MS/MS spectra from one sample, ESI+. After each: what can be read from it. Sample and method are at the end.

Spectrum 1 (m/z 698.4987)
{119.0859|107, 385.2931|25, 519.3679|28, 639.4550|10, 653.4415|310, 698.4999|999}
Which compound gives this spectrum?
Precursor loses C2H7N to 653.4415. Low-mass fragments fit 119.0859 C9H11+. Formula: undetermined. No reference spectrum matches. Retention time: 322 s.

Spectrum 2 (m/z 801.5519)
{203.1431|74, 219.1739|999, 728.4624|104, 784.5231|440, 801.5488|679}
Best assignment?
[M+NH4]+ of C48H69N3O6; best candidate, uncertain: Irganox 3114, CC(C)(C)c1cc(Cn2c(=O)n(Cc3cc(C(C)(C)C)c(O)c(C(C)(C)C)c3)c(=O)n(Cc3cc(C(C)(C)C)c(O)c(C(C)(C)C)c3)c2=O)cc(C(C)(C)C)c1O. Likely class: Benzene and substituted derivatives. Confidence 0.66. Retention time: 333 s.
Chance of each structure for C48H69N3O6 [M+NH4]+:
Irganox 3114, CC(C)(C)c1cc(Cn2c(=O)n(Cc3cc(C(C)(C)C)c(O)c(C(C)(C)C)c3)c(=O)n(Cc3cc(C(C)(C)C)c(O)c(C(C)(C)C)c3)c2=O)cc(C(C)(C)C)c1O, p=0.66
not listed, p=0.34
Annotated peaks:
203.1431: C14H19O+
219.1739: C15H23O+
728.4624: C44H62N3O6+
784.5231: C48H70N3O6+
801.5488: precursor

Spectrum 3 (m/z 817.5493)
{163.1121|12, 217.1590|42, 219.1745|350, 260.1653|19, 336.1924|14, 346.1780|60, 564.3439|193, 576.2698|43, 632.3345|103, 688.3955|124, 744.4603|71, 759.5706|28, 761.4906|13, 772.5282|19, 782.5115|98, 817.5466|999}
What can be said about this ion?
Ion C48H73N4O7+, likely [M+NH4]+ of C48H69N3O7; structure open. Likely class: Benzene and substituted derivatives. Confidence 0.73. Retention time: 318 s.
Chance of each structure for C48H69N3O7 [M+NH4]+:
CC(C)(C)c1cc(Cn2c(=O)n(Cc3cc(C(C)(C)C)c(O)c(C(C)(C)C)c3)c(=O)n(C(O)c3cc(C(C)(C)C)c(O)c(C(C)(C)C)c3)c2=O)cc(C(C)(C)C)c1O (in silico), p=0.12
CC(C)(C)c1cc(Cn2c(=O)n(Cc3cc(C(C)(C)C)c(O)c(C(C)(C)C)c3)c(=O)n(Cc3cc(C(C)(C)C)c(O)c(C(C)(C)CO)c3)c2=O)cc(C(C)(C)C)c1O (in silico), p=0.04
not listed, p=0.84
Annotated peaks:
217.1590: C15H21O+
219.1745: C15H23O+
260.1653: C16H22NO2+
336.1924: C17H26N3O4+
564.3439: C33H46N3O5+
576.2698: C32H38N3O7+
632.3345: C36H46N3O7+
688.3955: C40H54N3O7+
744.4603: C44H62N3O7+
772.5282: C47H70N3O6+
782.5115: C48H68N3O6+
817.5466: precursor

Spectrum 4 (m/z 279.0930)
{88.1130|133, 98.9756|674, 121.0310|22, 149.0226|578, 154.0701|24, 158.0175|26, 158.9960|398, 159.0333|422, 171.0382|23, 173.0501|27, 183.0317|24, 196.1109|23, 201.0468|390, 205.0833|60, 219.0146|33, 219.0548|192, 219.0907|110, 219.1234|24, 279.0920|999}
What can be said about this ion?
Precursor loses C6H6 to 201.0468. Formula: undetermined. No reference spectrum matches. Retention time: 321 s.

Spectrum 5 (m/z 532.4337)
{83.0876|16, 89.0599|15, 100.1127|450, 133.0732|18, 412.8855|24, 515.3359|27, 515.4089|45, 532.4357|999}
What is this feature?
Precursor loses NH3 to 515.4089. Low-mass fragments fit 100.1127 C6H14N+. Formula candidates: C33H58NO4+ (score 0.53, explains 56%). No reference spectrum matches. Retention time: 303 s.

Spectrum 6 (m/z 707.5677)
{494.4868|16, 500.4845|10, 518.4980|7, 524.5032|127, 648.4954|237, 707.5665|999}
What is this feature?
Precursor loses C3H9N to 648.4954. Formula candidates: C38H80N2O7P+ (score 0.30, explains 94%). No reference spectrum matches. Retention time: 314 s.

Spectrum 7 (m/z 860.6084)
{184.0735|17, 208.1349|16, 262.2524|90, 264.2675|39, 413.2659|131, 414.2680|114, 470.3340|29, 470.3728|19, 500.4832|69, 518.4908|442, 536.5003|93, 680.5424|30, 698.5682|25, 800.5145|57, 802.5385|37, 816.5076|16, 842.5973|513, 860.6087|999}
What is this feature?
Composition C46H86NO13+; not identified further. This scan alone may not settle the call. Retention time: 321 s.

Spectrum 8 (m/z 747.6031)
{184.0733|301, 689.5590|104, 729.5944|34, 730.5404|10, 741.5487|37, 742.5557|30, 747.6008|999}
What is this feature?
Precursor loses H2O to 729.5944. Formula candidates: C41H84N2O7P+ (score 0.22, explains 66%). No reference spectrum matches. Retention time: 330 s.

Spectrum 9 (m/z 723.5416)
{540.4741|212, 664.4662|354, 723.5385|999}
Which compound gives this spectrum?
Tentatively the lipid SM 34:2;O2 (C39H77N2O6P, [M+Na]+). Confidence 0.55. Retention time: 313 s.
Annotated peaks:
540.4741: C34H63NNaO2+
664.4662: C36H68NNaO6P+
723.5385: precursor

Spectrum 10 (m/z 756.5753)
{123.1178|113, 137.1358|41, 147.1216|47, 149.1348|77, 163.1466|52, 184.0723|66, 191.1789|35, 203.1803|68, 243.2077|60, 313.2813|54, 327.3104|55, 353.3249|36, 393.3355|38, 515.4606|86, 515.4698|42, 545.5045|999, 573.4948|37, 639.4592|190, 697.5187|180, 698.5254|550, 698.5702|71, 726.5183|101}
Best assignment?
Best ion formula, uncertain: C46H78NO7+. This scan alone may not settle the call. Confidence 0.74. Retention time: 305 s.
Annotated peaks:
123.1178: C9H15+
203.1803: C15H23+
515.4606: C38H59+
515.4698: C31H63O5+
698.5702: C44H76NO5+

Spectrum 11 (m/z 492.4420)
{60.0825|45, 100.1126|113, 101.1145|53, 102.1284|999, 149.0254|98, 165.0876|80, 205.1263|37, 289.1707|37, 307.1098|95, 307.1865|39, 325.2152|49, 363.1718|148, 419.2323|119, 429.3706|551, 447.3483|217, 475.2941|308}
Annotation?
Low-mass fragments fit 102.1284 C6H16N+, 100.1126 C6H14N+. Formula: undetermined. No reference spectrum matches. Retention time: 327 s.

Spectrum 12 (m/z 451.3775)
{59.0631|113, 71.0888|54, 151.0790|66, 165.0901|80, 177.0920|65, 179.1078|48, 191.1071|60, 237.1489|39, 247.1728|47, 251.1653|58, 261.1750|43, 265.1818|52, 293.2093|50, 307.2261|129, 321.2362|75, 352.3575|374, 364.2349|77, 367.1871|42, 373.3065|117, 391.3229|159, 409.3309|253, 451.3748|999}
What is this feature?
Precursor loses C3H6 to 409.3309. Formula: undetermined. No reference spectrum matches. Retention time: 331 s.

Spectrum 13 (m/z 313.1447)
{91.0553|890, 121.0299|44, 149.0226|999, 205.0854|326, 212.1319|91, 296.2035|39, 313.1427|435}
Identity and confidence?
Best ion formula, uncertain: C19H21O4+. Likely class: Benzene and substituted derivatives. This scan alone may not settle the call. Confidence 0.89. Retention time: 327 s.
Annotated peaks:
91.0553: C7H7+
205.0854: C12H13O3+
313.1427: precursor

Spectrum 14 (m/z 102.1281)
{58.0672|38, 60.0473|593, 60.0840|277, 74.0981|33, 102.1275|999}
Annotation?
Best ion formula, uncertain: C6H16N+. Retention time: 326 s.

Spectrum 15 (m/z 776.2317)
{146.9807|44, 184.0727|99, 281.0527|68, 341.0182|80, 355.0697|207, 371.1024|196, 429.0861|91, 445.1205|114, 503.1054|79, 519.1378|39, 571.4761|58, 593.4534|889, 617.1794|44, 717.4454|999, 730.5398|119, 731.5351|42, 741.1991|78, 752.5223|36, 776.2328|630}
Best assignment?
Reads as siloxane background ion. This scan alone may not settle the call. Confidence 0.93. Retention time: 330 s.

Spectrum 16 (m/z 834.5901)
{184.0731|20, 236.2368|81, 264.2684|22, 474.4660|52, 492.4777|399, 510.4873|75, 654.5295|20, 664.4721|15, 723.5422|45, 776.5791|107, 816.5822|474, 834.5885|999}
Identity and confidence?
Precursor loses H2O to 816.5822, C12H20O10 to 510.4873. Formula: undetermined. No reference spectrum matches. Retention time: 310 s.

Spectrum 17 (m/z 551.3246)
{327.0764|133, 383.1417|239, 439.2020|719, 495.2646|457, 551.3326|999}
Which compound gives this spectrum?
Best ion formula, uncertain: C34H48O4P+. This scan alone may not settle the call. Confidence 0.75. Retention time: 336 s.
Chance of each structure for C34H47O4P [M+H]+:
bis(2,4-ditert-butylphenyl) phenyl phosphate, CC(C)(C)c1ccc(OP(=O)(Oc2ccccc2)Oc2ccc(C(C)(C)C)cc2C(C)(C)C)c(C(C)(C)C)c1, p=0.34
not listed, p=0.66
Annotated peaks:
383.1417: C22H24O4P+
439.2020: C26H32O4P+
495.2646: C30H40O4P+
551.3326: precursor

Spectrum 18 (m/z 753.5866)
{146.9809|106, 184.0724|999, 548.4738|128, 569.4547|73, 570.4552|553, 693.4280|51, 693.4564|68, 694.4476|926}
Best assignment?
Best ion formula, uncertain: C43H82N2O6P+. Retention time: 335 s.

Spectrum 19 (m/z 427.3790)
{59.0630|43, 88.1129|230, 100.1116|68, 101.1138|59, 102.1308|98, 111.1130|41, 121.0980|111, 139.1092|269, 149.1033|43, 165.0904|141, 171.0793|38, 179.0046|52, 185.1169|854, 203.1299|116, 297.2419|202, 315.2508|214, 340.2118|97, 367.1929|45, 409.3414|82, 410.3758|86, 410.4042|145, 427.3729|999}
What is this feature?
Low-mass fragments fit 100.1116 C6H14N+, 88.1129 C5H14N+. Formula: undetermined. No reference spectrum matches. Retention time: 316 s.

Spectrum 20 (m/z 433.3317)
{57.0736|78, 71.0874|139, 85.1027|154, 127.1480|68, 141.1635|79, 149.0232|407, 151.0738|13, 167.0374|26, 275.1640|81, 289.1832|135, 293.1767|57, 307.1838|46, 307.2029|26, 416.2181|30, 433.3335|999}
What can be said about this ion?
Ion C27H45O4+, likely [M+H]+ of C27H44O4; structure open. This scan alone may not settle the call. Confidence 0.78. Retention time: 301 s.
Chance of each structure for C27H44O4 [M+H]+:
CC(CCCOC(=O)c1ccccc1C(=O)OCCC(C)CC(C)(C)C)CC(C)(C)C (in silico), p=0.07
CCCOC(=O)CCC(C)C1CCC2C3CCC4CC(=O)CCC4(C)C3CC(O)C12C, p=0.04
CC(C)CCCCCCCOC(=O)c1ccccc1C(=O)OCCCCCCC(C)C, p=0.03
not listed, p=0.86
Annotated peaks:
127.1480: C9H19+
141.1635: C10H21+
149.0232: C8H5O3+
275.1640: C17H23O3+
293.1767: C17H25O4+
433.3335: precursor

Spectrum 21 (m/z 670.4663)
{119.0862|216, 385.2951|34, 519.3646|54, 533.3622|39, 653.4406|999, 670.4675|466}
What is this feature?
Ion C40H64NO7+, likely [M+NH4]+ of C40H60O7; structure open. Confidence 0.79. Retention time: 322 s.
Chance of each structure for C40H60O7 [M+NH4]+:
CCCCCCCCCCCCCCCCCC(=O)OCC(O)C1OC(c2ccc(C)cc2)OC2COC(c3ccc(C)cc3)OC21, p=0.30
CCCCCCCCCCCCCCCCCC(=O)OCC(O)C1OC(c2ccc(C)c(C)c2)OC2COC(c3ccccc3)OC21 (in silico), p=0.03
CCCCCCCCCCCCCCCC(=O)OCC(O)C1OC(c2ccc(CC)cc2)OC2COC(c3ccc(CC)cc3)OC21 (in silico), p=0.03
not listed, p=0.64
Annotated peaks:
119.0862: C9H11+
653.4406: C40H61O7+
670.4675: precursor

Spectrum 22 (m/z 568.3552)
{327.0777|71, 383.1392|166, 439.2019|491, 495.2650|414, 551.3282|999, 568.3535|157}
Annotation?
Ion C34H51NO4P+, likely [M+NH4]+ of C34H47O4P; structure open. Confidence 0.90. Retention time: 334 s.
Chance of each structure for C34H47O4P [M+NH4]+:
bis(2,4-ditert-butylphenyl) phenyl phosphate, CC(C)(C)c1ccc(OP(=O)(Oc2ccccc2)Oc2ccc(C(C)(C)C)cc2C(C)(C)C)c(C(C)(C)C)c1, p=0.22
CC(C)(C)c1ccc(OP(=O)(Oc2ccc(C(C)(C)C)cc2)Oc2ccc(C(C)(C)C)cc2C(C)(C)C)cc1 (in silico), p=0.12
not listed, p=0.66
Annotated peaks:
327.0777: C18H16O4P+
439.2019: C26H32O4P+
495.2650: C30H40O4P+
551.3282: C34H48O4P+
568.3535: precursor

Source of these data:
Sample origin: Homo sapiens
Material: plasma
Clinical group: scleroderma, low risk of PAH
Method: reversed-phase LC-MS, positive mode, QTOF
Treatment: rest
Title: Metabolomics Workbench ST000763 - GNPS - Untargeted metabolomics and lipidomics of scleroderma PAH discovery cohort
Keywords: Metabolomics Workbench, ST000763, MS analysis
